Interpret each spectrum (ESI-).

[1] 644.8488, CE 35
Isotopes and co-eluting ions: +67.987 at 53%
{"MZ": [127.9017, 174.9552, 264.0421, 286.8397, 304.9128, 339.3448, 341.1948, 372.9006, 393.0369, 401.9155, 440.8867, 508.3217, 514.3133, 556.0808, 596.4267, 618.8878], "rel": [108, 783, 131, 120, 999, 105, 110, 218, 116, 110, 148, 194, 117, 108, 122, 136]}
Reads as inorganic or metal-containing ion. Observed at 11.2 min.

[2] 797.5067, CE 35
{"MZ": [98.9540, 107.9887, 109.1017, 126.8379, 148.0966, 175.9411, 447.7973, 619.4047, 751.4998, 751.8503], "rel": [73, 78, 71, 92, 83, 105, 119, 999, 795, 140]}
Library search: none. No confident formula. Mass differences fit CH2O2 to 751.4998. The spectrum may be mixed. Observed at 11.2 min.

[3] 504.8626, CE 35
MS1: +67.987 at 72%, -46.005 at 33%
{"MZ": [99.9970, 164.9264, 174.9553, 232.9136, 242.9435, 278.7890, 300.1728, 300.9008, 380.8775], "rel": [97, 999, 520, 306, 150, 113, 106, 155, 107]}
Reads as inorganic or metal-containing ion. Observed at 11.2 min.

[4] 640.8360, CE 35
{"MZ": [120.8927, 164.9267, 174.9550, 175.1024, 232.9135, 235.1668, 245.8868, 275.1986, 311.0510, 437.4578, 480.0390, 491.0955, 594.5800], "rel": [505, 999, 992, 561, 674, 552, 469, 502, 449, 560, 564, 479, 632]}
Reads as inorganic or metal-containing ion. This scan alone may not settle the call. The spectrum may be mixed. Observed at 11.3 min.

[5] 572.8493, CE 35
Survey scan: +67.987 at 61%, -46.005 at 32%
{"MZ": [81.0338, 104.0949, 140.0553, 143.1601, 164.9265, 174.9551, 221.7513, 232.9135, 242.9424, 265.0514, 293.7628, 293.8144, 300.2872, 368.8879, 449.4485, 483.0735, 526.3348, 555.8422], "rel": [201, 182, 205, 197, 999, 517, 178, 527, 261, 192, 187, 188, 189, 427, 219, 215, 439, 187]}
Reads as inorganic or metal-containing ion. This scan alone may not settle the call. Observed at 11.3 min.

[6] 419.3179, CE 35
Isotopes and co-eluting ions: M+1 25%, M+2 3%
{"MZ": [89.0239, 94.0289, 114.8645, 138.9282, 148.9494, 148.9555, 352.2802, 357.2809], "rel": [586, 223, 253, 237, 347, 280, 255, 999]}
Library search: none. No confident formula. Observed at 11.3 min.

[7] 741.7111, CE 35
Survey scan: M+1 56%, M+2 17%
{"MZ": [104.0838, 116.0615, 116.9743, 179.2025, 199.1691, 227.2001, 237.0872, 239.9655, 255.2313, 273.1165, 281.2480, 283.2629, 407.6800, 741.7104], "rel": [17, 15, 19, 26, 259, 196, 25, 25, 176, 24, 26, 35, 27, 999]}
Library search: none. Candidate ion formulas, none certain: C50H93O3-, score 0.89. Top candidate: [M-H]- of C50H94O3. Assuming C50H93O3-: main product ions: 283.2629 C18H35O2-, 281.2480 C18H33O2-, 255.2313 C16H31O2-, 227.2001 C14H27O2-, 199.1691 C12H23O2-. Observed at 11.4 min.

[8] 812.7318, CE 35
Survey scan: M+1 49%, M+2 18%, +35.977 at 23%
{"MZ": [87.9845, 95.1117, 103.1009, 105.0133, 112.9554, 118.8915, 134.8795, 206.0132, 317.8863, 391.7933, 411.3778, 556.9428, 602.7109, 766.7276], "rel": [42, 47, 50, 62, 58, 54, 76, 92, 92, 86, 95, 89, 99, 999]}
Tentative composition C49H98NO7-. Observed at 11.4 min.
Assigned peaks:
- 766.7276 C48H96NO5- loss of CH2O2

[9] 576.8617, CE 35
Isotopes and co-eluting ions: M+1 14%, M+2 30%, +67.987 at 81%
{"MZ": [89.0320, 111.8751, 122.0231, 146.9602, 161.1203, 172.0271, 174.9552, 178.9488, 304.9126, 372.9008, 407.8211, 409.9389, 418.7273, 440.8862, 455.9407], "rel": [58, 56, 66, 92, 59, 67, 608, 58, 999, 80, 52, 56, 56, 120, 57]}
Reads as inorganic or metal-containing ion. Observed at 11.4 min.

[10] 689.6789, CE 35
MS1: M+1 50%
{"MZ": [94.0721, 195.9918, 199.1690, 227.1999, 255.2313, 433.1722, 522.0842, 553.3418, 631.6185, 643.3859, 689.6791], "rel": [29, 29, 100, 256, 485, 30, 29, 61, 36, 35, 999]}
Tentative composition C46H89O3-. Observed at 11.4 min.
Assigned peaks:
- 199.1690 C12H23O2-
- 227.1999 C14H27O2-
- 255.2313 C16H31O2-
- 689.6791 C46H89O3- precursor
Structure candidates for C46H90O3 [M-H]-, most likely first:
- 32-hydroxydotriacontyl (Z)-tetradec-9-enoate, CCCCC=CCCCCCCCC(=O)OCCCCCCCCCCCCCCCCCCCCCCCCCCCCCCCCO (6%)
- [(Z,12R)-12-hydroxyoctadec-9-enyl] octacosanoate, CCCCCCCCCCCCCCCCCCCCCCCCCCCC(=O)OCCCCCCCCC=CCC(O)CCCCCC (4%)
- something else (90%)

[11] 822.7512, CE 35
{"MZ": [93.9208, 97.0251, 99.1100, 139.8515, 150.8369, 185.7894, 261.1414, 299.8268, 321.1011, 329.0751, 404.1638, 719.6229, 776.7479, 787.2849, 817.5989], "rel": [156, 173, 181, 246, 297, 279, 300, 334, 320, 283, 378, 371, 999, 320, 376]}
Tentative composition C51H100NO6-. This scan alone may not settle the call. Some main peaks are unassigned, so the spectrum may be mixed. The spectrum may be mixed. Observed at 11.5 min.

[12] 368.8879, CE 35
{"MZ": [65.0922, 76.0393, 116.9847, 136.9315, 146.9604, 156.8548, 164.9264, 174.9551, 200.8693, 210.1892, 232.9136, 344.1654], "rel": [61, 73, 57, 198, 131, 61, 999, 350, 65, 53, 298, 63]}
Reads as inorganic or metal-containing ion. The spectrum may be mixed. Observed at 11.5 min.

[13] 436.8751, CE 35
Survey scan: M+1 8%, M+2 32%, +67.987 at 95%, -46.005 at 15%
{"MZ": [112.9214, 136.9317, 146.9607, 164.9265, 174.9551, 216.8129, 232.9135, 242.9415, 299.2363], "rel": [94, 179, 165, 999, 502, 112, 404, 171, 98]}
Reads as inorganic or metal-containing ion. Observed at 11.5 min.

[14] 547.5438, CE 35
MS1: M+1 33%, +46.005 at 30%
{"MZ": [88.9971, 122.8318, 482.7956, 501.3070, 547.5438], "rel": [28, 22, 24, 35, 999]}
Tentative composition C37H71O2-. Another ion of the same compound would help confirm this. Observed at 11.5 min.

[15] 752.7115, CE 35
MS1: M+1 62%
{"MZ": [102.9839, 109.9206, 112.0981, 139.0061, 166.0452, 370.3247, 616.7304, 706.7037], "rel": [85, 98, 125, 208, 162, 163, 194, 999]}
Tentative composition C47H94NO5-. Observed at 11.6 min.
Assigned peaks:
- 706.7037 C46H92NO3- loss of CH2O2

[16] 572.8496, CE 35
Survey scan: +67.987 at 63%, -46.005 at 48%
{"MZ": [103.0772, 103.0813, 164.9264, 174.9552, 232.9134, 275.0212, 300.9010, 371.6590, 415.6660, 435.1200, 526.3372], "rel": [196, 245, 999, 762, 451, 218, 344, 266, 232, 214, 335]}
Reads as inorganic or metal-containing ion. Observed at 11.6 min.

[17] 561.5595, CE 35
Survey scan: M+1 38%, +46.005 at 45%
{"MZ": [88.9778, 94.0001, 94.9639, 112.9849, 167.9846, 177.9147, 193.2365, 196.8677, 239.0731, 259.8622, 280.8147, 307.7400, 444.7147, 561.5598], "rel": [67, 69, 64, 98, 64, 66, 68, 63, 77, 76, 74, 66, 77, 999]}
Reads as inorganic or metal-containing ion. Observed at 11.7 min.

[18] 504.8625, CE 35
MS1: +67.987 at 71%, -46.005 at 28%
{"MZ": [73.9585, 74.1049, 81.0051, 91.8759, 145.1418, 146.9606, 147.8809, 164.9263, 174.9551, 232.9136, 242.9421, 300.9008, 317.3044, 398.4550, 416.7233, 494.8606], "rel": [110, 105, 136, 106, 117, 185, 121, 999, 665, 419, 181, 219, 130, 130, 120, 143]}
Reads as inorganic or metal-containing ion. Observed at 11.7 min.

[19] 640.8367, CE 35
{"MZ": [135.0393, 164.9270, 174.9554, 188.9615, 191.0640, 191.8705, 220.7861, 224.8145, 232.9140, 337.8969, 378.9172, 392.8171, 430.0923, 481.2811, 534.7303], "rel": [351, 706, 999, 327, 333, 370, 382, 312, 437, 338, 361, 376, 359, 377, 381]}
Reads as inorganic or metal-containing ion. The spectrum may be mixed. Observed at 11.8 min.

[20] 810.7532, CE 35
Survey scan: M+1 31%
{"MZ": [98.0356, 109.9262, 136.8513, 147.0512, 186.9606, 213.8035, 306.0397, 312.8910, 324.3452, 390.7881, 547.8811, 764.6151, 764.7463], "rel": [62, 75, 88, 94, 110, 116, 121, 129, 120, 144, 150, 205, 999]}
Tentative composition C50H100NO6-. Observed at 11.9 min.

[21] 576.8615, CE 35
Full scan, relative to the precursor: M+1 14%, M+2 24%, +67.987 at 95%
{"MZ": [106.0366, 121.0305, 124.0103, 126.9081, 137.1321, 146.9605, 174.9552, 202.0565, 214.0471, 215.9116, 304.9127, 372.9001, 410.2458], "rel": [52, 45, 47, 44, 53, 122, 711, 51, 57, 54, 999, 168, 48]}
Reads as inorganic or metal-containing ion. Observed at 11.9 min.

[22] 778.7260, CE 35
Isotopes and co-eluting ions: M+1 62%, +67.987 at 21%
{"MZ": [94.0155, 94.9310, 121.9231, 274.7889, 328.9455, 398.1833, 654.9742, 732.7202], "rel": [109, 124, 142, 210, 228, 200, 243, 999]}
Tentative composition C49H96NO5-. Some main peaks are unassigned, so the spectrum may be mixed. Observed at 11.9 min.

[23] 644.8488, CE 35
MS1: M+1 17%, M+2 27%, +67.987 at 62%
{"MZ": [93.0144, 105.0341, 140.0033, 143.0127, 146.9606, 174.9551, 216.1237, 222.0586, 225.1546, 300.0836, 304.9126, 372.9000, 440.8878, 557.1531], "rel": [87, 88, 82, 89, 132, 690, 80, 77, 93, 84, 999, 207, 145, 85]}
Reads as inorganic or metal-containing ion. Observed at 11.9 min.

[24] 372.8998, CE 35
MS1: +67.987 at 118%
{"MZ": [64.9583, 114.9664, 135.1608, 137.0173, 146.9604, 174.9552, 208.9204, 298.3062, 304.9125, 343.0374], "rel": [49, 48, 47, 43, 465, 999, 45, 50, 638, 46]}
Reads as inorganic or metal-containing ion. Observed at 12.0 min.

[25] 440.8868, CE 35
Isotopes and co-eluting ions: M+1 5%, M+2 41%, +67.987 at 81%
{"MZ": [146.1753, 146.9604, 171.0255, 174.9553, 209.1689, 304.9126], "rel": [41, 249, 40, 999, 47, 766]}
Reads as inorganic or metal-containing ion. This scan alone may not settle the call. Observed at 12.0 min.

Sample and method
Organism or sample type: Homo sapiens
Acquired on: Obitrap ID-X Tribrid
Study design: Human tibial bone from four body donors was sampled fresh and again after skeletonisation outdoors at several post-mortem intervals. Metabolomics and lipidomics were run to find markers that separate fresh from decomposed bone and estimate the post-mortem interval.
Sample metadata: time: 872 days post-mortem; decomposition stage: Skeletonised; material: tibial bone; method: HILIC, negative ESI, metabolomics; clinical group: deceased body donor
Title: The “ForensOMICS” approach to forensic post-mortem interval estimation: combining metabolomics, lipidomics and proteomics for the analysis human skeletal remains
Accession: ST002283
